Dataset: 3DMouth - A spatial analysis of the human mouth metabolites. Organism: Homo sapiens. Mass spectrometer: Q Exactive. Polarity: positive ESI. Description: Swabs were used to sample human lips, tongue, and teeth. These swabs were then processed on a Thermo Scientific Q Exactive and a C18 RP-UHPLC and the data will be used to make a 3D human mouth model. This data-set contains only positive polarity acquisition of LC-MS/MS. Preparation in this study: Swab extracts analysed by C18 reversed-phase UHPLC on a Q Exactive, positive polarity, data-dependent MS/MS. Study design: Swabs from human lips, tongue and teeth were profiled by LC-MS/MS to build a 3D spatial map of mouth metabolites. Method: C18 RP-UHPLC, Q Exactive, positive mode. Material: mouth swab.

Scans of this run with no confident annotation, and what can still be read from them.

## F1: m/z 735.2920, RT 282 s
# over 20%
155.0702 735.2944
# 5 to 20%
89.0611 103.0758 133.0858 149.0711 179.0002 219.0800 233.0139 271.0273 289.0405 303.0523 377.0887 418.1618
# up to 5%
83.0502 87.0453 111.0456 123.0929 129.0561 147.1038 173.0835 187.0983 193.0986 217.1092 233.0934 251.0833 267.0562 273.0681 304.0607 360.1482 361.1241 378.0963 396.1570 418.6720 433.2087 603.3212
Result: By mass alone: 123.0929 C7H11N2+, 89.0611 C4H9O2+, 87.0453 C4H7O2+. Formula: undetermined. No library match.

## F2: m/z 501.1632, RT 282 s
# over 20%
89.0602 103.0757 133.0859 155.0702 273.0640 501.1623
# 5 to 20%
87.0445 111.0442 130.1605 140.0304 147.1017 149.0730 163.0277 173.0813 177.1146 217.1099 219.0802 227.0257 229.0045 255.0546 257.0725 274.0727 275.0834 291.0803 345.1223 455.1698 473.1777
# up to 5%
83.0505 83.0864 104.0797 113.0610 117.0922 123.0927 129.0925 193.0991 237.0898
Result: By mass alone: 130.1605 C8H20N+, 89.0602 C4H9O2+, 87.0445 C4H7O2+. Formula: undetermined. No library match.

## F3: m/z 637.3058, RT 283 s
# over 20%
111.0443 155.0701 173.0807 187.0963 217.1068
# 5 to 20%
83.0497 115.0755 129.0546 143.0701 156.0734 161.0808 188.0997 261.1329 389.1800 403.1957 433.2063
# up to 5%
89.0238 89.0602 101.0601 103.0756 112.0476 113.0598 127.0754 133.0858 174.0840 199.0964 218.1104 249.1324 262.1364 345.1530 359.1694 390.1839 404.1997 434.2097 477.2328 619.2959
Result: Ion C29H49O15+, likely [M+H]+ of C29H48O15; structure open. Confidence 0.78.
Fragment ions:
83.0497: C5H7O+
89.0602: C4H9O2+
111.0443: C6H7O2+
115.0755: C6H11O2+
129.0546: C6H9O3+
143.0701: C7H11O3+
161.0808: C7H13O4+
173.0807: C8H13O4+
187.0963: C9H15O4+
217.1068: C10H17O5+
261.1329: C12H21O6+
389.1800: C18H29O9+
403.1957: C19H31O9+
433.2063: C20H33O10+
Structure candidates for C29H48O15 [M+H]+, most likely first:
COC(=O)CCCCC(=O)OCCOCCOC(=O)CCCCC(=O)OCCOCCOC(=O)CCCCC(=O)OCCO (in silico) 13%
none of these 87%

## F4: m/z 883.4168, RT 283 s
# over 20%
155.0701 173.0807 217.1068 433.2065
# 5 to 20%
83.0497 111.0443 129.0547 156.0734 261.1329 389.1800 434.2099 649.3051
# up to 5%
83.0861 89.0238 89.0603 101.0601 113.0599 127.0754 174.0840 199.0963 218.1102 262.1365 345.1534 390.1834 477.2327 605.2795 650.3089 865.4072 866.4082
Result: Tentative composition C40H67O21+. Confidence 0.54.
Fragment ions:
83.0497: C5H7O+
111.0443: C6H7O2+
129.0547: C6H9O3+
173.0807: C8H13O4+
217.1068: C10H17O5+
261.1329: C12H21O6+
649.3051: C30H49O15+

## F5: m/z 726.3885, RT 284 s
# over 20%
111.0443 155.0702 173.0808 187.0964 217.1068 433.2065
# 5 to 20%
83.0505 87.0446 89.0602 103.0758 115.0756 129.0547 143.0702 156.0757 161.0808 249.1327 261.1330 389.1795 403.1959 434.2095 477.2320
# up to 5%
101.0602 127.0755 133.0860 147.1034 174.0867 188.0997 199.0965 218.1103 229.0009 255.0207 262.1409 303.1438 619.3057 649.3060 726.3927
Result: By mass alone: 89.0602 C4H9O2+, 87.0446 C4H7O2+. Formula candidates: C40H56NO11+ (score 0.10, explains 96%). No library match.

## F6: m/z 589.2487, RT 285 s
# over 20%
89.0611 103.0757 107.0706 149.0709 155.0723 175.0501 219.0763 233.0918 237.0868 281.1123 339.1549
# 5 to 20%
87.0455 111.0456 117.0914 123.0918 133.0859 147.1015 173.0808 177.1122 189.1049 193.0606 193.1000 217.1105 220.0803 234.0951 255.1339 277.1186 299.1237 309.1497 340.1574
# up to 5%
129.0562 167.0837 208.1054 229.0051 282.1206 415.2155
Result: Formula candidates: C28H37N4O10+ (score 0.54, explains 100%). The first would be C28H36N4O10 as [M+H]+. Under C28H37N4O10+: peaks explained: 309.1497 C20H21O3+, 282.1206 C10H20NO8+, 277.1186 C14H17N2O4+, 255.1339 C12H19N2O4+, 237.0868 C11H13N2O4+, 233.0918 C12H13N2O3+, 219.0763 C11H11N2O3+, 193.1000 C15H13+, 193.0606 C9H9N2O3+, 189.1049 C11H13N2O+, 175.0501 C9H7N2O2+, 167.0837 C8H11N2O2+, 149.0709 C8H9N2O+, 147.1015 C7H15O3+, 129.0562 C6H9O3+, 123.0918 C7H11N2+, 117.0914 C6H13O2+, 111.0456 C6H7O2+, 107.0706 C4H11O3+, 103.0757 C5H11O2+, 89.0611 C4H9O2+, 87.0455 C4H7O2+. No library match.

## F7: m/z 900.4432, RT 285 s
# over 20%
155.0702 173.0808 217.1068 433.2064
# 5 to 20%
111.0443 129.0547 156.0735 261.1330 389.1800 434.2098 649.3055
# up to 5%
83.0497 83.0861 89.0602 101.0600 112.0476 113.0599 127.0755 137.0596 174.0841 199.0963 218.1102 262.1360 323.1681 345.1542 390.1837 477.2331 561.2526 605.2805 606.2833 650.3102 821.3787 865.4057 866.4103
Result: Ion C40H70NO21+, likely [M+NH4]+ of C40H66O21; structure open. Confidence 0.85.
Fragment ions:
83.0497: C5H7O+
111.0443: C6H7O2+
129.0547: C6H9O3+
173.0808: C8H13O4+
217.1068: C10H17O5+
261.1330: C12H21O6+
649.3055: C30H49O15+

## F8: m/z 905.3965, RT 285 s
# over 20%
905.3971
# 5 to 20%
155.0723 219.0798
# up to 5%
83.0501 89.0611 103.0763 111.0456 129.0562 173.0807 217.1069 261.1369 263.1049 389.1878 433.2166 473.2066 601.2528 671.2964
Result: Ion C40H66NaO21+, likely [M+Na]+ of C40H66O21; structure open. This ion alone may not settle the call. Confidence 0.79.
Fragment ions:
83.0501: C5H7O+
89.0611: C4H9O2+
103.0763: C5H11O2+
111.0456: C6H7O2+
129.0562: C6H9O3+
261.1369: C12H21O6+
905.3971: C40H66NaO21+ (precursor)

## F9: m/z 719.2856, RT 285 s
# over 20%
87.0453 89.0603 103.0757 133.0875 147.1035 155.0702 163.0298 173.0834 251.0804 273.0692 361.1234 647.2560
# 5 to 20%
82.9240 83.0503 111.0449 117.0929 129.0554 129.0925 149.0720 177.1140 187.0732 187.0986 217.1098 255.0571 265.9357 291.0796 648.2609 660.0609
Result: Tentative composition C31H52KO16+. This ion alone may not settle the call. Confidence 0.58.
Fragment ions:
83.0503: C5H7O+
87.0453: C4H7O2+
89.0603: C4H9O2+
103.0757: C5H11O2+
111.0449: C6H7O2+
117.0929: C6H13O2+
129.0554: C6H9O3+
129.0925: C7H13O2+
147.1035: C7H15O3+
149.0720: C8H14K+
177.1140: C8H17O4+
187.0732: C7H16KO3+
187.0986: C9H15O4+
217.1098: C10H17O5+
255.0571: C17H12K+

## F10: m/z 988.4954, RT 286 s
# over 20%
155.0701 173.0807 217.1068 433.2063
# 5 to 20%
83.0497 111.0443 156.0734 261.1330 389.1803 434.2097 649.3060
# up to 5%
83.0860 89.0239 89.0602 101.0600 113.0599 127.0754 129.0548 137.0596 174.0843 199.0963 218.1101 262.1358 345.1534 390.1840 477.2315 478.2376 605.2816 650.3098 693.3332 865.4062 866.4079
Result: Ion C44H78NO23+, likely [M+NH4]+ of C44H74O23; structure open. Confidence 0.78.
Fragment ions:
83.0497: C5H7O+
111.0443: C6H7O2+
173.0807: C8H13O4+
217.1068: C10H17O5+
261.1330: C12H21O6+
649.3060: C30H49O15+

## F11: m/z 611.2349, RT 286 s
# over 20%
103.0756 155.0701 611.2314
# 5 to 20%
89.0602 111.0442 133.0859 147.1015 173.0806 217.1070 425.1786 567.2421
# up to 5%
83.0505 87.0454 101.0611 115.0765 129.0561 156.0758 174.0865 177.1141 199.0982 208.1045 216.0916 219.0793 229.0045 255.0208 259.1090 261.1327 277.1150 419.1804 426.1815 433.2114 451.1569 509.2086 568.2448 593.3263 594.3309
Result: Neutral losses: CO2 to 567.2421. By mass alone: 89.0602 C4H9O2+, 87.0454 C4H7O2+. Formula: undetermined. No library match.

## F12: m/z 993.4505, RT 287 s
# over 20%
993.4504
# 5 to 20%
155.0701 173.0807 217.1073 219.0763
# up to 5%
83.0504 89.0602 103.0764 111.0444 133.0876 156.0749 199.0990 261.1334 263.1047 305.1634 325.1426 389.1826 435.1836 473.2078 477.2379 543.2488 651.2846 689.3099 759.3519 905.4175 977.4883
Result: Ion C44H74NaO23+, likely [M+Na]+ of C44H74O23; structure open. This ion alone may not settle the call. Confidence 0.73.
Fragment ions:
83.0504: C5H7O+
89.0602: C4H9O2+
111.0444: C6H7O2+
219.0763: C14H12NaO+
993.4504: C44H74NaO23+ (precursor)

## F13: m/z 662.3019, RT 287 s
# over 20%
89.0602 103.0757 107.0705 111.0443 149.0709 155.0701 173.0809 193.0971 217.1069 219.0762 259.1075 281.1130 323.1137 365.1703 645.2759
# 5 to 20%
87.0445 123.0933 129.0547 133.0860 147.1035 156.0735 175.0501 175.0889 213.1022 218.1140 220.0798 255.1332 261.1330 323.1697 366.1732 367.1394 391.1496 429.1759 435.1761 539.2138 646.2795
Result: Tentative composition C31H44N5O11+. Confidence 0.63.
Fragment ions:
87.0445: C4H7O2+
89.0602: C4H9O2+
103.0757: C5H11O2+
107.0705: C4H11O3+
111.0443: C6H7O2+
123.0933: C7H11N2+
129.0547: C6H9O3+
147.1035: C7H15O3+
149.0709: C8H9N2O+
175.0501: C9H7N2O2+
175.0889: C10H11N2O+
193.0971: C10H13N2O2+
213.1022: C13H13N2O+
218.1140: C8H16N3O4+
219.0762: C11H11N2O3+
259.1075: C14H15N2O3+
645.2759: C31H41N4O11+ (loss of NH3)

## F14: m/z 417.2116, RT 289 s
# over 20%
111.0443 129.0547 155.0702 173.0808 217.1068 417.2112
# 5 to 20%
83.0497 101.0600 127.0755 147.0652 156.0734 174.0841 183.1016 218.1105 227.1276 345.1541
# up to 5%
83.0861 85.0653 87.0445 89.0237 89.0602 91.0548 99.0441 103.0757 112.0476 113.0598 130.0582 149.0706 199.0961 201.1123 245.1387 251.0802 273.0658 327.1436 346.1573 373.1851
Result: Ion C20H33O9+, likely [M+H]+ of C20H32O9; structure open. Confidence 0.73.
Fragment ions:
83.0497: C5H7O+
101.0600: C5H9O2+
111.0443: C6H7O2+
127.0755: C7H11O2+
129.0547: C6H9O3+
147.0652: C6H11O4+
173.0808: C8H13O4+
183.1016: C10H15O3+
217.1068: C10H17O5+
227.1276: C12H19O4+
345.1541: C16H25O8+ (loss of C4H8O)
417.2112: C20H33O9+ (precursor)
Structure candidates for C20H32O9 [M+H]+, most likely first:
O=C1CCCCC(=O)OCCOCCOC(=O)CCCCC(=O)OCCCCO1 (in silico) 12%
CC1CCOC(=O)CCCCC(=O)OCCOCCOC(=O)CCCCC(=O)O1 (in silico) 3%
none of these 85%

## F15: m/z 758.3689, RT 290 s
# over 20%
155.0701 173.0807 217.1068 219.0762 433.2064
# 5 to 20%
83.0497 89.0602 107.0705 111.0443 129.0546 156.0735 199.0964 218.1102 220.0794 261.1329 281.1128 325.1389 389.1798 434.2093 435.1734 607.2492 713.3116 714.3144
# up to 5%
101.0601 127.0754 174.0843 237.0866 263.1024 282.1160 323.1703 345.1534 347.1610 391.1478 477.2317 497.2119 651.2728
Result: Neutral losses: C2H7N to 713.3116. By mass alone: 89.0602 C4H9O2+. Formula: undetermined. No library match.
